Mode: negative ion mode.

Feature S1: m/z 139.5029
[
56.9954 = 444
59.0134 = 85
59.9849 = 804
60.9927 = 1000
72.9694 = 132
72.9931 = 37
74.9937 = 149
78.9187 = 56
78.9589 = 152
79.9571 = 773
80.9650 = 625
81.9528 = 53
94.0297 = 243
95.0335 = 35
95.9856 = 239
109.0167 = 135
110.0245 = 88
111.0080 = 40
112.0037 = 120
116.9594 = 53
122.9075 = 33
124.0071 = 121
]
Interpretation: No confident formula. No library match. The spectrum may be mixed. Eluted at 16.7 min. Collision energy 77.

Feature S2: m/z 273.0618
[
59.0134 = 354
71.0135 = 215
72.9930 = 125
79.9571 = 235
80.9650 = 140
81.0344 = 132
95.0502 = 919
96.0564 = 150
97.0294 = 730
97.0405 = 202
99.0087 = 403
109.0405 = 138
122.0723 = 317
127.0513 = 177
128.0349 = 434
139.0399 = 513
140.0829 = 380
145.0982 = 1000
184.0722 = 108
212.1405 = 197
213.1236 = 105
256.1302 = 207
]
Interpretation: Mass differences fit C6H8O6 to 97.0294. Low-mass fragments fit 139.0399 C7H7O3-, 128.0349 C5H6NO3-, 127.0513 C5H7N2O2-, 122.0723 C6H8N3-, 109.0405 C5H5N2O-, 99.0087 C4H3O3-, 97.0405 C4H5N2O-, 97.0294 C5H5O2-, 95.0502 C6H7O-, 81.0344 C5H5O-, 72.9930 C2HO3-, 71.0135 C3H3O2-, 59.0134 C2H3O2-. No confident formula. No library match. Eluted at 16.7 min. Collision energy 77.

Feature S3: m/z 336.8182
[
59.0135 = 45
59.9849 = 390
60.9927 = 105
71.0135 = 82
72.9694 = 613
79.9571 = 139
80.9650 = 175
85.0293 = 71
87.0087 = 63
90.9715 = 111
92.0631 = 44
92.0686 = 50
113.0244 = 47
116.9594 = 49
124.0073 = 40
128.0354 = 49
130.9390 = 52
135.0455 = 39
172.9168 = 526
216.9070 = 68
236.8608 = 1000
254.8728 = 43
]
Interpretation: Likely inorganic or metal-containing ion. Eluted at 16.7 min. Collision energy 77.

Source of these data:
Organism listed for the study: Mus musculus
MS platform: Thermo Q Exactive Orbitrap
Study design: Germ-free NOD mice were colonized with stool microbiota from human trial participants who did or did not respond to short-chain fatty acid biotherapy. Stool metabolomes of the pups were compared between mice receiving responder and non-responder microbiota.
This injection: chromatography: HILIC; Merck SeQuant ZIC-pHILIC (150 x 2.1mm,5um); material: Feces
Title: Human to mouse microbiota transfer model demonstrates disease-modifying effects of the short-chain fatty acid biotherapy modified microbiota
Accession: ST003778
